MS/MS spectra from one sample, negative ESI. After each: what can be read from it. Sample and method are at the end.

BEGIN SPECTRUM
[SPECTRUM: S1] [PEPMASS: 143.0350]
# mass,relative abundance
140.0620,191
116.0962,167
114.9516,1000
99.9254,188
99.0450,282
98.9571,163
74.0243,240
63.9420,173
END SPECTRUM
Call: C6H7O4-; most likely C6H8O4 as [M-H]-. No structure assigned. Some main peaks are unassigned, so the spectrum may be mixed.

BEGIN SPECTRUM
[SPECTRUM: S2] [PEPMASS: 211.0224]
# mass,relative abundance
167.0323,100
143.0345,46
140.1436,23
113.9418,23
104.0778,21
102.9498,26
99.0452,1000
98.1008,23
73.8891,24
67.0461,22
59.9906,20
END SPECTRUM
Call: Losses from the precursor: CO2 to 167.0323.

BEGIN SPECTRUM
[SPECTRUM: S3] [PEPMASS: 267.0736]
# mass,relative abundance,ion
267.0726,334,precursor
249.0862,168,
223.1064,101,
150.0169,64,
135.0311,1000,C5H3N4O- (loss of C5H8O4)
128.0354,51,C5H6NO3- (loss of C5H5N3O2)
END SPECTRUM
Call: C10H11N4O5-; most likely C10H12N4O5 as [M-H]-. No structure assigned.
Possible structures for C10H12N4O5 [M-H]- (probability): 16% Inosine, O=c1nc[nH]c2c1ncn2C1OC(CO)C(O)C1O | 6% Allopurinol riboside, OCC1OC(n2ncc3c(O)ncnc32)C(O)C1O | 78% none of these

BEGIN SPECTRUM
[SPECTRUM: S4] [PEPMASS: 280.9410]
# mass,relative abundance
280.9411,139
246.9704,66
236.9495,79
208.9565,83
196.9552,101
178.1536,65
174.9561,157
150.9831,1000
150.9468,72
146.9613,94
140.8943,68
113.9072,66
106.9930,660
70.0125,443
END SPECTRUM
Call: Likely inorganic or metal-containing ion.

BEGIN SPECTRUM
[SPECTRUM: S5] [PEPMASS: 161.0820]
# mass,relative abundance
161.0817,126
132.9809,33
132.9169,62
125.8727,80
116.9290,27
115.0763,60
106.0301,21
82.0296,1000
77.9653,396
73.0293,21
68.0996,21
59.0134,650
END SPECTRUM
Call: Ion formula C7H13O4-; adduct and structure open.

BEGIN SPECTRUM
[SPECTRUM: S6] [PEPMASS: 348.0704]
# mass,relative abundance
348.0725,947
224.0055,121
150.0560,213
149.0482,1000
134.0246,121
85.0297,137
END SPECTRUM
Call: No annotation.

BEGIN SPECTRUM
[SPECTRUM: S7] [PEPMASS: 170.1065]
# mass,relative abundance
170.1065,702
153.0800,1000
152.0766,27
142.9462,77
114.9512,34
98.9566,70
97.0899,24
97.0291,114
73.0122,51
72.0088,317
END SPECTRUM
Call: Losses from the precursor: NH3 to 153.0800. Tentative formulas, best first: C4H17N3O2P- (score 0.15, explains 49%).

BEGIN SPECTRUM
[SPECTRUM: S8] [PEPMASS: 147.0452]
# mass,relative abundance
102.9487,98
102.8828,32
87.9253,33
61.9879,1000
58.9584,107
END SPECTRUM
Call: Ion formula probably C9H7O2-. Some main peaks are unassigned, so the spectrum may be mixed.

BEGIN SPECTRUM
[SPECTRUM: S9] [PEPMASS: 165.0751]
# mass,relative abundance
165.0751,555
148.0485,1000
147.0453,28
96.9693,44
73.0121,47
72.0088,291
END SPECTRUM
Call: Losses from the precursor: NH3 to 148.0485.

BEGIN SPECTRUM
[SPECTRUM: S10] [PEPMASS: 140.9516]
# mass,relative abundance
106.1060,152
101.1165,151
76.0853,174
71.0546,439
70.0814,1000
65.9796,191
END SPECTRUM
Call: Ion formula probably C3H3Cl2O2-. Some main peaks are unassigned, so the spectrum may be mixed.

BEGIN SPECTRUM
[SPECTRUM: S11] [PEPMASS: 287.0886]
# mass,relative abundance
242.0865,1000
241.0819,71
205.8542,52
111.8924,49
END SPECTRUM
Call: Ion formula probably C11H15N2O7-. Some main peaks are unassigned, so the spectrum may be mixed.

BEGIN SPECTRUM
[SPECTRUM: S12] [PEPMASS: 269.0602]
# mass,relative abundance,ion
182.0282,1000,C8H8NO2S- (loss of C3H5NO2)
70.9831,61,
57.0888,22,
55.0858,24,
END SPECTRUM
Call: [M-H]- of C11H14N2O4S; best candidate, uncertain: 3-(Cystein-S-yl)paracetamol, CC(=O)Nc1ccc(O)c(SCC(N)C(=O)O)c1. Likely class: Carboxylic acids and derivatives.
Possible structures for C11H14N2O4S [M-H]- (probability): 65% 3-(Cystein-S-yl)paracetamol, CC(=O)Nc1ccc(O)c(SCC(N)C(=O)O)c1 | 35% none of these

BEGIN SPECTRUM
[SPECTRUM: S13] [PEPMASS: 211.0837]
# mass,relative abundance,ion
211.0835,1000,precursor
193.0486,112,C8H7N3O3-•
183.0887,57,C7H11N4O2- (loss of CO)
179.9358,27,
168.0653,239,C6H8N4O2-•
127.0762,26,
123.0344,24,
97.0406,263,C4H5N2O- (loss of C4H6N2O2)
81.9963,24,
69.8786,119,
END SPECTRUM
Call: C8H11N4O3-; most likely C8H12N4O3 as [M-H]-. No structure assigned.
Possible structures for C8H12N4O3 [M-H]- (probability): 42% 6-amino-1,3-diethyl-5-nitrosopyrimidine-2,4-dione, CCn1c(N)c(N=O)c(=O)n(CC)c1=O | 8% CN(C=O)c1c(N)n(C)c(=O)n(C)c1=O | 50% none of these

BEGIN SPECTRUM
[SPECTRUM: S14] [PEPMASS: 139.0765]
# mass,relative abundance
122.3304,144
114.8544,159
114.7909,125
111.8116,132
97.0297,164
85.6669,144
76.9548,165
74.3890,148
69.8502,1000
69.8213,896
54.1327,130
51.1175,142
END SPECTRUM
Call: C8H11O2-; most likely C8H12O2 as [M-H]-. No structure assigned. Some main peaks are unassigned, so the spectrum may be mixed.

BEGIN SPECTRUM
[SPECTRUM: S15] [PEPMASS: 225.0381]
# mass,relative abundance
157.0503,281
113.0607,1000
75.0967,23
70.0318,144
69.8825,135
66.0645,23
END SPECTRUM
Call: No annotation.
